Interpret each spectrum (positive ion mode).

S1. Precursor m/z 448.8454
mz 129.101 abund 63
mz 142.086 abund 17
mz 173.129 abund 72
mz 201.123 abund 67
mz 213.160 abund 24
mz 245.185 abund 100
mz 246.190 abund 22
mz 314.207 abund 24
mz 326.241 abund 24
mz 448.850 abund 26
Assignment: No formula scored well. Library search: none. tR 6.9 min.

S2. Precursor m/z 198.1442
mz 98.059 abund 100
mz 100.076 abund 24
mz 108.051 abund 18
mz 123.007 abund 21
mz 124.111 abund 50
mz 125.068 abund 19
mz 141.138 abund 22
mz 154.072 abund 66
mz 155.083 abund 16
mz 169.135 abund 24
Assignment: No formula scored well. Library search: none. tR 7.0 min.

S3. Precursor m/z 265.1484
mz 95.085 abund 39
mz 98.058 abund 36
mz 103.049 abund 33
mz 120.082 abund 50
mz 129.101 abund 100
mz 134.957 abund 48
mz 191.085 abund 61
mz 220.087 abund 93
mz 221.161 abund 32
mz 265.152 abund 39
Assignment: Mass differences fit CO2 to 221.161. No formula scored well. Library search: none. tR 7.0 min.

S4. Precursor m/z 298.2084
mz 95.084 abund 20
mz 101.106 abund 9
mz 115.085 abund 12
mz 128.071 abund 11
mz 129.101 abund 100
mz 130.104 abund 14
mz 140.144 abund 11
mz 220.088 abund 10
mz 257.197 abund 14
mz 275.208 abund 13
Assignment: Low-mass fragments fit 140.144 C9H18N+, 115.085 C5H11N2O+, 101.106 C5H13N2+. No formula scored well. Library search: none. tR 7.0 min.

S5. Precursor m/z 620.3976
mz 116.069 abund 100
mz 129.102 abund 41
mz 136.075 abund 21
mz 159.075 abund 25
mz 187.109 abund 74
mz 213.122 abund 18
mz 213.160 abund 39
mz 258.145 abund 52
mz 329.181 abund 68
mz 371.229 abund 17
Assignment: C32H54N5O7+; most likely C32H53N5O7 as [M+H]+. No structure assigned. A better scan would help confirm this. tR 7.0 min.
Fragment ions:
213.160 = C11H21N2O2+
213.122 = C10H17N2O3+
159.075 = C6H11N2O3+
136.075 = C8H10NO+
116.069 = C5H10NO2+

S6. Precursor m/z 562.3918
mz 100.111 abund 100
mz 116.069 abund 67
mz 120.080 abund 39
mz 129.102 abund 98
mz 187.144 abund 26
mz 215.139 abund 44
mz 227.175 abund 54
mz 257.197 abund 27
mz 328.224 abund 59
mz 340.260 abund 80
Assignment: Low-mass fragments fit 116.069 C5H10NO2+, 100.111 C6H14N+. No formula scored well. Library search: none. tR 7.0 min.

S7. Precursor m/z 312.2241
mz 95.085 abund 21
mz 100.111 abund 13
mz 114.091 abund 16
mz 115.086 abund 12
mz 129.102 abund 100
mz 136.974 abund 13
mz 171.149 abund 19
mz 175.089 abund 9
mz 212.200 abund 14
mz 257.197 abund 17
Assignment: Low-mass fragments fit 115.086 C5H11N2O+, 100.111 C6H14N+. No formula scored well. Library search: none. tR 7.1 min.

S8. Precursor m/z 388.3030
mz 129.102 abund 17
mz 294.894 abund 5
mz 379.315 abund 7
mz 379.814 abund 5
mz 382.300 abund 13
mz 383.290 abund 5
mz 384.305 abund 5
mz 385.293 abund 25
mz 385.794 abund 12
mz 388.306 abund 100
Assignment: No formula scored well. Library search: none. tR 7.1 min.

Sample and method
Organism: Photorhabdus or Xenorhabdus
Mass spectrometer: impact
Preparation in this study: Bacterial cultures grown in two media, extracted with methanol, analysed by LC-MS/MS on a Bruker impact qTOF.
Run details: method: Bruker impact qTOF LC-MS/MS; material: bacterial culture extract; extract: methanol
Project: PhotoXeno Thai screen
Tags: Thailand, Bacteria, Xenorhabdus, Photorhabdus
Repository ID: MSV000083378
